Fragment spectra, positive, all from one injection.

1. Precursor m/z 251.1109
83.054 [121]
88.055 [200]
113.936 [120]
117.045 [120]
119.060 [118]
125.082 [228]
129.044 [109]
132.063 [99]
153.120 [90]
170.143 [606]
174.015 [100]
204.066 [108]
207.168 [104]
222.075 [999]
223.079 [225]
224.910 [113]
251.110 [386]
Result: Low-mass fragments fit 125.082 C5H9N4+. No confident formula. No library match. Retention time: 0.4 min.

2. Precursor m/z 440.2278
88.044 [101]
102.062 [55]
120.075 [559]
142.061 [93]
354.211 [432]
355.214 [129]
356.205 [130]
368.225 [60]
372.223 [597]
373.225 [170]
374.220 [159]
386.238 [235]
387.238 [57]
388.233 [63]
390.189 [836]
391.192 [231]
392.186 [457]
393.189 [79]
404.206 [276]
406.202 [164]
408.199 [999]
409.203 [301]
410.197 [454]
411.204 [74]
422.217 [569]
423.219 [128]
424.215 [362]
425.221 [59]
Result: Neutral losses: H2O to 422.217, 2 H2O to 404.206. Low-mass fragments fit 142.061 C5H8N3O2+. No confident formula. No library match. Retention time: 1.0 min.

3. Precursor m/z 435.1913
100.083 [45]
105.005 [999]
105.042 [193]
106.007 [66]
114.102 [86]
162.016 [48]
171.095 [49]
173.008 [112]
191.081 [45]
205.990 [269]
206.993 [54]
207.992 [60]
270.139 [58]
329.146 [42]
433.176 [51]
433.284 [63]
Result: Low-mass fragments fit 173.008 C6H5O6+, 114.102 C5H12N3+. No confident formula. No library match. Retention time: 3.6 min.

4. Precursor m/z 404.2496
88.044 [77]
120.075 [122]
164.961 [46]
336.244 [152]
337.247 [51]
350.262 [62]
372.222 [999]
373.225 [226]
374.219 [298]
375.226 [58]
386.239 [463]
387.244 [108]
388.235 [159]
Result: Neutral losses: H2O to 386.239, CH4O to 372.222. No confident formula. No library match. Retention time: 0.9 min.

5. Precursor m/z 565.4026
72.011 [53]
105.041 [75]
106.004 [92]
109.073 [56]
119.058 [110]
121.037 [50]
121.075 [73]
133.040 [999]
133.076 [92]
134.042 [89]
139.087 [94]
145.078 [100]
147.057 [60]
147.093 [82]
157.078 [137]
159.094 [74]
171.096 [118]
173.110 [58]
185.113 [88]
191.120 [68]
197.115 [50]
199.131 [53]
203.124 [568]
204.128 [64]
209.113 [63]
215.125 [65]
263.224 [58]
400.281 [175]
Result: Low-mass fragments fit 139.087 C7H11N2O+, 133.076 C8H9N2+. No confident formula. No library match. Retention time: 6.5 min.

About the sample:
Source: Lyngbya sp.
MS platform: impact HD
This injection: extract: dichloromethane-methanol (2:1); latitude and longitude as deposited: 4.27 S, 152.34 E; shrimp association: shrimp; setting: Papua New Guinea; material: cyanobacterial biomass
Title: Moorena bouillonii extracts
